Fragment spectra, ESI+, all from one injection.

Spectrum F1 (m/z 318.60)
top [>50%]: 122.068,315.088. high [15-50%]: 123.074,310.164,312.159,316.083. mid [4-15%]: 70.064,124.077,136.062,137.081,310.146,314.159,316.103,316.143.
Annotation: No confident formula. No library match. Retention time: 152 s.

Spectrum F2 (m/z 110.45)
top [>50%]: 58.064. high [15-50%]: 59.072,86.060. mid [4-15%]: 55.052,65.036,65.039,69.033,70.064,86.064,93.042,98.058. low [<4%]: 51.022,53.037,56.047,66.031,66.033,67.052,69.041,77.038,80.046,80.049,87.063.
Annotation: No confident formula. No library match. Retention time: 154 s.

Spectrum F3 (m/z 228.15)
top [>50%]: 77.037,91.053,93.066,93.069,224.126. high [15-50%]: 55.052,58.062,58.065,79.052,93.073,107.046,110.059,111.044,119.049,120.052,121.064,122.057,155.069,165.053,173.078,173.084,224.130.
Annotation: Fragments with one fitting formula: 58.065 C3H8N+. No confident formula. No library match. Retention time: 156 s.

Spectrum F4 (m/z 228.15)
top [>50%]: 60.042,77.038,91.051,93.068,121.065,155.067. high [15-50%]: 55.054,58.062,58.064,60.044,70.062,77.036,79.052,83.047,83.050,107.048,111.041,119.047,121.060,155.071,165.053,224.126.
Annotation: Fragments with one fitting formula: 77.038 C6H5+. No confident formula. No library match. Retention time: 154 s.

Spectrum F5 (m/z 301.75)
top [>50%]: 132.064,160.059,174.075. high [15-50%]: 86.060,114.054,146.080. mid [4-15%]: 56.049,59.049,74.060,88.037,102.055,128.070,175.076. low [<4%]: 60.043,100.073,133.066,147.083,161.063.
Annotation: Fragments with one fitting formula: 86.060 C4H8NO+, 74.060 C3H8NO+. No confident formula. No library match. Retention time: 152 s.

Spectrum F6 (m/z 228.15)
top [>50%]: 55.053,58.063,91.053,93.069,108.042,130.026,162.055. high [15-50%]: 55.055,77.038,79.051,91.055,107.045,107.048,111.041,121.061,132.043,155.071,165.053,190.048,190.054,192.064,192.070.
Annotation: Fragments with one fitting formula: 77.038 C6H5+, 55.055 C4H7+. No confident formula. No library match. Retention time: 158 s.

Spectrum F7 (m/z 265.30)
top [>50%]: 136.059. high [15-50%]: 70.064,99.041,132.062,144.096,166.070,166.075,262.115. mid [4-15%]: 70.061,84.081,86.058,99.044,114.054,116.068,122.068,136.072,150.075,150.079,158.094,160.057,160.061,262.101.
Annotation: No confident formula. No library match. Retention time: 151 s.

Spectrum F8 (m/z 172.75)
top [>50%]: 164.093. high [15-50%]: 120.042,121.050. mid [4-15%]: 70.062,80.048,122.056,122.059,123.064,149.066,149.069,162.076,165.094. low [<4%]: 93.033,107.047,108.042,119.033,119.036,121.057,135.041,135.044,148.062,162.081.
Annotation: No confident formula. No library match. Retention time: 158 s.

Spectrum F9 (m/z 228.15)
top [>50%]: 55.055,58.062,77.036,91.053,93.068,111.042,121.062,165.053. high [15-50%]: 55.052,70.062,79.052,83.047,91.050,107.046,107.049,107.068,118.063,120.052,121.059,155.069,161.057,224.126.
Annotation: Fragments with one fitting formula: 55.055 C4H7+. No confident formula. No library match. Retention time: 155 s.

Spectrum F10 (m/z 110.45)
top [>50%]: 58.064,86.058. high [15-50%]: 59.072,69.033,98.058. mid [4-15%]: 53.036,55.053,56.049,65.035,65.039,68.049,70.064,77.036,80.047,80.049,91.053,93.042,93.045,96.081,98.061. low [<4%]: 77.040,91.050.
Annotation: No confident formula. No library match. Retention time: 153 s.

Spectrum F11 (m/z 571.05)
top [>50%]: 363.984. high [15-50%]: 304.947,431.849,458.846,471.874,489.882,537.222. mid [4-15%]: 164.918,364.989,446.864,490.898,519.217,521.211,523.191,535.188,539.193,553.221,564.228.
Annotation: Likely inorganic or metal-containing ion. (p = 0.65). Retention time: 154 s.

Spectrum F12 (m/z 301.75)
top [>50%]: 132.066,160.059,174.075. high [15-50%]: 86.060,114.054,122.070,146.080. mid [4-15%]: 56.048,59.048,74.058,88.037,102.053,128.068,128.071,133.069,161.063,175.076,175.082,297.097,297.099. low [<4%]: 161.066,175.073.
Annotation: Fragments with one fitting formula: 86.060 C4H8NO+. No confident formula. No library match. Retention time: 152 s.

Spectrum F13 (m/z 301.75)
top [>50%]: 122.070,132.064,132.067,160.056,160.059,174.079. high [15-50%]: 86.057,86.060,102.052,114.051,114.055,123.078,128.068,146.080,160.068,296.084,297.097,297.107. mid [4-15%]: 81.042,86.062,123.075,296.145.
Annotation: Fragments with one fitting formula: 86.060 C4H8NO+. No confident formula. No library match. Retention time: 153 s.

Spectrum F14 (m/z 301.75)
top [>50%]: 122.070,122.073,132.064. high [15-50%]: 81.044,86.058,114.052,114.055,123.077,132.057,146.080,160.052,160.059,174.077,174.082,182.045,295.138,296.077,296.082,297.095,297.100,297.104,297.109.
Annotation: Fragments with one fitting formula: 81.044 C4H5N2+. No confident formula. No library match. Retention time: 154 s.

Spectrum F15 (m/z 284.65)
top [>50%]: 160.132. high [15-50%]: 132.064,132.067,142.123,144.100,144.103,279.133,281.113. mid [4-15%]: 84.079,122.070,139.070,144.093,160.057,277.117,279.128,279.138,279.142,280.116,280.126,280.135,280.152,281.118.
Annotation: No confident formula. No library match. Retention time: 152 s.

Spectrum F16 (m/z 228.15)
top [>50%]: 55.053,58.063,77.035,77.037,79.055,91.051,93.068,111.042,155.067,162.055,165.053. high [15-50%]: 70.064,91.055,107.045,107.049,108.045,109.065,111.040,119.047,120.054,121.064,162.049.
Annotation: No confident formula. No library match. Retention time: 157 s.

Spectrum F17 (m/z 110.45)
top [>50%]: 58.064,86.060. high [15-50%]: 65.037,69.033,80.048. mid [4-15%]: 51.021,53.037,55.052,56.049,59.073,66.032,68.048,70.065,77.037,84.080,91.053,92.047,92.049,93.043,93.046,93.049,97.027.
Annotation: No confident formula. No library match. Retention time: 152 s.

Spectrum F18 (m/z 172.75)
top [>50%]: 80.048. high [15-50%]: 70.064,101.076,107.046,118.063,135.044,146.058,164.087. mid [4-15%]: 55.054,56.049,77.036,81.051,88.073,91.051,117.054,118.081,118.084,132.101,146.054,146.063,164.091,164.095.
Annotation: No confident formula. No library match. Retention time: 156 s.

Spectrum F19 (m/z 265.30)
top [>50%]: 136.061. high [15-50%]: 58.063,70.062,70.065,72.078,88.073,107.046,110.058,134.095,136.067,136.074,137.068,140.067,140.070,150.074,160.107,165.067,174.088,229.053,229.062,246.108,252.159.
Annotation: No confident formula. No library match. Retention time: 154 s.

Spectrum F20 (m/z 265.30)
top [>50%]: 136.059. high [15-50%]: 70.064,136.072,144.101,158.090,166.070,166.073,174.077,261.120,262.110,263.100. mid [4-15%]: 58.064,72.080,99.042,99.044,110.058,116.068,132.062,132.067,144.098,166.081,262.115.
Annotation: No confident formula. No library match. Retention time: 152 s.

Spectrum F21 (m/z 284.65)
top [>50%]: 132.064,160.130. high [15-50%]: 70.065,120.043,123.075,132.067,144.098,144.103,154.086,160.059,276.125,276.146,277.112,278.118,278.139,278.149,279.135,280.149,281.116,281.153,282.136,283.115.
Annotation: Fragments with one fitting formula: 70.065 C4H8N+. No confident formula. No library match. Retention time: 152 s.

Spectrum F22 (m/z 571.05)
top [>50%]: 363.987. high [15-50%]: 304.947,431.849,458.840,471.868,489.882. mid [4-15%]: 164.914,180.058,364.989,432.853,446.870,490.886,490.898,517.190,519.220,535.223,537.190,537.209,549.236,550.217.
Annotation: Likely inorganic or metal-containing ion. (p = 0.80). Retention time: 155 s.

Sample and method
Species named by the depositors: Water
Run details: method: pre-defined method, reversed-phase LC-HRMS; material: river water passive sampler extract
